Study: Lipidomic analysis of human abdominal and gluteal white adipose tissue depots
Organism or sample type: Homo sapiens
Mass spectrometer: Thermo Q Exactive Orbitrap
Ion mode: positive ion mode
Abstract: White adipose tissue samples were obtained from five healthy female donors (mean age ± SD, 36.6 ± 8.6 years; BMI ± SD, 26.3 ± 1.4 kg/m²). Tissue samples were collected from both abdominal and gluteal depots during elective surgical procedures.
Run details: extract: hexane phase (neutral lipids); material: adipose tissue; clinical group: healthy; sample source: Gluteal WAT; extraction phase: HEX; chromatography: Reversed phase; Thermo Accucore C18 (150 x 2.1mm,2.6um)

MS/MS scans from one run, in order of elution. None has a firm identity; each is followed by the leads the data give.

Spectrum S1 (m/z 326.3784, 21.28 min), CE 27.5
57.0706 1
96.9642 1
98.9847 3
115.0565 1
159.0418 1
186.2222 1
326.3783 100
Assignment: Tentative composition C22H48N+.

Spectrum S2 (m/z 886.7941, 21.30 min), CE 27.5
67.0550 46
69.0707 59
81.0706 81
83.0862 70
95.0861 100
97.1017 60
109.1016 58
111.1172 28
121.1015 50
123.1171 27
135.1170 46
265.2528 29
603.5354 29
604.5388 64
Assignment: Tentative composition C57H105O6+.

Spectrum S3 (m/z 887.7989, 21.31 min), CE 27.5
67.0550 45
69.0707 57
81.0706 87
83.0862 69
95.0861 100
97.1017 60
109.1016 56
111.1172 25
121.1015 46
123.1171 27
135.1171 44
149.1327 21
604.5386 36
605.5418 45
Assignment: Tentative composition C57H105O6+.

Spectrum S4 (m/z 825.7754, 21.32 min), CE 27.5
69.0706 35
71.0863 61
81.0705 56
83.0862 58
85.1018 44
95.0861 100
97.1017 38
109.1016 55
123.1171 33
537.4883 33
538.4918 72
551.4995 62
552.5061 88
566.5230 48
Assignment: By mass alone: 109.1016 C8H13+, 97.1017 C7H13+, 95.0861 C7H11+, 85.1018 C6H13+, 83.0862 C6H11+, 81.0705 C6H9+, 71.0863 C5H11+, 69.0706 C5H9+. Formula: undetermined. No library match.

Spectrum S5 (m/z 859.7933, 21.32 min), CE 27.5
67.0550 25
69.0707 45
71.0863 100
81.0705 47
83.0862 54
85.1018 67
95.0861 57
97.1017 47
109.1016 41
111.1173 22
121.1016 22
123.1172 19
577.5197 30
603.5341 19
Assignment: By mass alone: 109.1016 C8H13+, 97.1017 C7H13+, 95.0861 C7H11+, 85.1018 C6H13+, 83.0862 C6H11+, 81.0705 C6H9+, 71.0863 C5H11+, 69.0707 C5H9+. Formula: undetermined. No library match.

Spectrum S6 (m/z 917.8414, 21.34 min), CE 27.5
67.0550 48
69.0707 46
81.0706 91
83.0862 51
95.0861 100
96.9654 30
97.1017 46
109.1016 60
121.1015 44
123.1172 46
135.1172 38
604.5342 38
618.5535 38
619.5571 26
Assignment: By mass alone: 109.1016 C8H13+, 97.1017 C7H13+, 95.0861 C7H11+, 83.0862 C6H11+, 81.0706 C6H9+, 69.0707 C5H9+, 67.0550 C5H7+. Formula: undetermined. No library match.

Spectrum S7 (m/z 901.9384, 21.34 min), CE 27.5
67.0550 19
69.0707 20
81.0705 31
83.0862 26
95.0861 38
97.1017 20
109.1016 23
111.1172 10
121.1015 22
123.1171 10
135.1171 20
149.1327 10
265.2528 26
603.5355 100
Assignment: By mass alone: 111.1172 C8H15+, 109.1016 C8H13+, 97.1017 C7H13+, 95.0861 C7H11+, 83.0862 C6H11+, 81.0705 C6H9+, 69.0707 C5H9+, 67.0550 C5H7+. Formula: undetermined. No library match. The spectrum may be mixed.

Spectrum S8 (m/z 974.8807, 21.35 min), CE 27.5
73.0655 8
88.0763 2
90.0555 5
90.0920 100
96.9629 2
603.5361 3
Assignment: By mass alone: 90.0920 C4H12NO+, 90.0555 C3H8NO2+, 73.0655 C4H9O+. Formula: undetermined. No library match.

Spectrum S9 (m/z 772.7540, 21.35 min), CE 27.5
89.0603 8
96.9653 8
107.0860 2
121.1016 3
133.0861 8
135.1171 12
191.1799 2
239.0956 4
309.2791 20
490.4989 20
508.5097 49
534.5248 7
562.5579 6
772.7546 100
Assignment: By mass alone: 133.0861 C6H13O3+, 89.0603 C4H9O2+. Possible markers: 133.0861 (polyethylene glycol unit), 89.0603 (polyethylene glycol unit). Formula: undetermined. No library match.

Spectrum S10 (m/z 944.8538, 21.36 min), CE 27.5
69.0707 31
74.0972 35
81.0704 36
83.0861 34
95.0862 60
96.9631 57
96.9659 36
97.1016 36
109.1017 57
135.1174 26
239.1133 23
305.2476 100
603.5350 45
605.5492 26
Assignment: Tentative composition C60H112NO6+. The selected precursor is its M+2 isotope peak.

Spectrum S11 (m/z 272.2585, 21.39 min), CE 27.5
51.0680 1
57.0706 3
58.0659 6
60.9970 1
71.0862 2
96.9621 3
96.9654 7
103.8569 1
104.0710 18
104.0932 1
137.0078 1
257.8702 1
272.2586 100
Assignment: Tentatively 2-(Dodecyldimethylammonio)acetate, CCCCCCCCCCCC[N+](C)(C)CC(=O)[O-] or a related isomer (C16H33NO2, [M+H]+). This scan alone may not settle the call.
Ranked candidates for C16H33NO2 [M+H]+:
2-(Dodecyldimethylammonio)acetate, CCCCCCCCCCCC[N+](C)(C)CC(=O)[O-] (0.68)
none of these (0.32)

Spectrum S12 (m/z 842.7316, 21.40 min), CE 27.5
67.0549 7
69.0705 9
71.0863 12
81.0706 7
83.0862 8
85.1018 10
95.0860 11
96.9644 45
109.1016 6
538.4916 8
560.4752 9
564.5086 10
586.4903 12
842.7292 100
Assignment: Tentative composition C52H98NaO6+. The selected precursor is its M+1 isotope peak.

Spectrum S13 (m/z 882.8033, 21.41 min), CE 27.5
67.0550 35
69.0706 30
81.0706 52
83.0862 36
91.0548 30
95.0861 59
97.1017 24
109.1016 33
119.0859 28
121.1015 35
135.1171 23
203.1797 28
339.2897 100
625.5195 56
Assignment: By mass alone: 119.0859 C9H11+, 109.1016 C8H13+, 95.0861 C7H11+, 91.0548 C7H7+, 83.0862 C6H11+, 81.0706 C6H9+, 69.0706 C5H9+, 67.0550 C5H7+. Possible markers: 91.0548 (benzyl or tropylium). Formula: undetermined. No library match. The spectrum may be mixed.

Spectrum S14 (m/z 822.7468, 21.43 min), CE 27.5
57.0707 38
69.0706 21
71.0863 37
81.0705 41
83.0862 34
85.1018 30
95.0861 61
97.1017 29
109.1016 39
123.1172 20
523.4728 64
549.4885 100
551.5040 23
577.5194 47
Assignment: Tentative composition C51H98NO6+.

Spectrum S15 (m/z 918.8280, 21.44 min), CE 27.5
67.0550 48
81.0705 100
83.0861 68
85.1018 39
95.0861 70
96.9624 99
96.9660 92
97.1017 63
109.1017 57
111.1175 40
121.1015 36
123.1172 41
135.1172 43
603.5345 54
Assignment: Tentative composition C58H110NO6+.

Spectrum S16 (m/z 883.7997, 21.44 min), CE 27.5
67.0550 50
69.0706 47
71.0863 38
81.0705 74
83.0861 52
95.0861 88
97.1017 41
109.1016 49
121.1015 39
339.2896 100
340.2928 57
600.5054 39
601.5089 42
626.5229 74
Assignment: By mass alone: 109.1016 C8H13+, 97.1017 C7H13+, 95.0861 C7H11+, 83.0861 C6H11+, 81.0705 C6H9+, 71.0863 C5H11+, 69.0706 C5H9+, 67.0550 C5H7+. Formula: undetermined. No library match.

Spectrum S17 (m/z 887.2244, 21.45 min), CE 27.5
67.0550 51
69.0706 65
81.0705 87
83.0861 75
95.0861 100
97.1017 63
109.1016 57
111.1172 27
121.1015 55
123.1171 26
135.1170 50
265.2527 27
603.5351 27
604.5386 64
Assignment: By mass alone: 111.1172 C8H15+, 109.1016 C8H13+, 97.1017 C7H13+, 95.0861 C7H11+, 83.0861 C6H11+, 81.0705 C6H9+, 69.0706 C5H9+, 67.0550 C5H7+. Formula: undetermined. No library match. The spectrum may be mixed.

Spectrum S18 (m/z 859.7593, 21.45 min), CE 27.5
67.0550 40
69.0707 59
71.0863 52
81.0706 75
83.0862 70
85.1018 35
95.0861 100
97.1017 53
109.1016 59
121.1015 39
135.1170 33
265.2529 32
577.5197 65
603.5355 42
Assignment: By mass alone: 109.1016 C8H13+, 97.1017 C7H13+, 95.0861 C7H11+, 83.0862 C6H11+, 81.0706 C6H9+, 71.0863 C5H11+, 69.0707 C5H9+, 67.0550 C5H7+. Formula: undetermined. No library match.

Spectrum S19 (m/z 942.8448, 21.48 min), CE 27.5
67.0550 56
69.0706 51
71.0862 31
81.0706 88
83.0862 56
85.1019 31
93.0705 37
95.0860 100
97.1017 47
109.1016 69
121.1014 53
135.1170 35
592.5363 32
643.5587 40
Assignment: Tentative composition C60H112NO6+.

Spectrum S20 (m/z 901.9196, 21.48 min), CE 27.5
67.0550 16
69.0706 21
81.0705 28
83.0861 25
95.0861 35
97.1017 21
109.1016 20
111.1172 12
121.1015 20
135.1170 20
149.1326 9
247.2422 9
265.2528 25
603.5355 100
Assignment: By mass alone: 111.1172 C8H15+, 109.1016 C8H13+, 97.1017 C7H13+, 95.0861 C7H11+, 83.0861 C6H11+, 81.0705 C6H9+, 69.0706 C5H9+, 67.0550 C5H7+. Formula: undetermined. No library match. The spectrum may be mixed.

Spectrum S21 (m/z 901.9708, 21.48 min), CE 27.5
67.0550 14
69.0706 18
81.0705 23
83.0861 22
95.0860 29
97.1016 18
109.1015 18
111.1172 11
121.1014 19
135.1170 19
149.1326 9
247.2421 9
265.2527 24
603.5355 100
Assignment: By mass alone: 111.1172 C8H15+, 109.1015 C8H13+, 97.1016 C7H13+, 95.0860 C7H11+, 83.0861 C6H11+, 81.0705 C6H9+, 69.0706 C5H9+, 67.0550 C5H7+. Formula: undetermined. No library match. The spectrum may be mixed.

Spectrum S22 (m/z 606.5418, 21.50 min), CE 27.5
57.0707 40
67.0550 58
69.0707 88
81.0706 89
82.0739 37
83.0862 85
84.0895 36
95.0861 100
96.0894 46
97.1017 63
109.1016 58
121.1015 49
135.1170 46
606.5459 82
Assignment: By mass alone: 109.1016 C8H13+, 97.1017 C7H13+, 95.0861 C7H11+, 83.0862 C6H11+, 81.0706 C6H9+, 69.0707 C5H9+, 67.0550 C5H7+, 57.0707 C4H9+. Formula: undetermined. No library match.

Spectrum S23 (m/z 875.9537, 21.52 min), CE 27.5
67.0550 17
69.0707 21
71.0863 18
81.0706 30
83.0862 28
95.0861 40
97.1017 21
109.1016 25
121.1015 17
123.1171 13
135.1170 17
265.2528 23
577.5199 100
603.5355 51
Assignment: By mass alone: 109.1016 C8H13+, 97.1017 C7H13+, 95.0861 C7H11+, 83.0862 C6H11+, 81.0706 C6H9+, 71.0863 C5H11+, 69.0707 C5H9+, 67.0550 C5H7+. Formula: undetermined. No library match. The spectrum may be mixed.

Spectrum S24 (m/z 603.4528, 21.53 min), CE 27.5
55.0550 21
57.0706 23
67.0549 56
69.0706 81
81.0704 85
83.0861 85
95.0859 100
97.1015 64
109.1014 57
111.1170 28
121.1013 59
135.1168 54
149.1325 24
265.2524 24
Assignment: By mass alone: 111.1170 C8H15+, 109.1014 C8H13+, 97.1015 C7H13+, 95.0859 C7H11+, 83.0861 C6H11+, 81.0704 C6H9+, 69.0706 C5H9+, 67.0549 C5H7+. Formula: undetermined. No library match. The spectrum may be mixed.

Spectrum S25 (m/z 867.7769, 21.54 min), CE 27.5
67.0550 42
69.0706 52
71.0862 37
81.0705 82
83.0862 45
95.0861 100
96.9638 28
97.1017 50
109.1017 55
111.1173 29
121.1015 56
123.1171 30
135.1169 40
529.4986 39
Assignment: By mass alone: 109.1017 C8H13+, 97.1017 C7H13+, 95.0861 C7H11+, 83.0862 C6H11+, 81.0705 C6H9+, 71.0862 C5H11+, 69.0706 C5H9+, 67.0550 C5H7+. Formula: undetermined. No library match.

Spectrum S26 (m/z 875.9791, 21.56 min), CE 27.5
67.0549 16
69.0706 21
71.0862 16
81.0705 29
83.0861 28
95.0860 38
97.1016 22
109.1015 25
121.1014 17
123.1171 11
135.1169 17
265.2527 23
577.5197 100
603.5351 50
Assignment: By mass alone: 109.1015 C8H13+, 97.1016 C7H13+, 95.0860 C7H11+, 83.0861 C6H11+, 81.0705 C6H9+, 71.0862 C5H11+, 69.0706 C5H9+, 67.0549 C5H7+. Formula: undetermined. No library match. The spectrum may be mixed.

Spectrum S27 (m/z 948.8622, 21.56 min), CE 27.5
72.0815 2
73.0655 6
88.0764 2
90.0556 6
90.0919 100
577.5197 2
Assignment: By mass alone: 90.0919 C4H12NO+, 90.0556 C3H8NO2+, 73.0655 C4H9O+. Formula: undetermined. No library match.

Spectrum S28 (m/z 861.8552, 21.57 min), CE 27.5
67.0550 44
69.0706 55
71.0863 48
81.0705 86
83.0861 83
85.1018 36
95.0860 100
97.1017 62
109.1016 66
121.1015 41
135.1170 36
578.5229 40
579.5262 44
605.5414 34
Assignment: By mass alone: 109.1016 C8H13+, 97.1017 C7H13+, 95.0860 C7H11+, 83.0861 C6H11+, 81.0705 C6H9+, 71.0863 C5H11+, 69.0706 C5H9+, 67.0550 C5H7+. Formula: undetermined. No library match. The spectrum may be mixed.

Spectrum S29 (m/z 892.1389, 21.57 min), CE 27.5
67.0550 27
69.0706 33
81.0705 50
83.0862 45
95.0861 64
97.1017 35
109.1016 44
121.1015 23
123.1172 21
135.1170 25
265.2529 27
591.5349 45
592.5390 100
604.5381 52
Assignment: By mass alone: 109.1016 C8H13+, 97.1017 C7H13+, 95.0861 C7H11+, 83.0862 C6H11+, 81.0705 C6H9+, 69.0706 C5H9+, 67.0550 C5H7+. Formula: undetermined. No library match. The spectrum may be mixed.
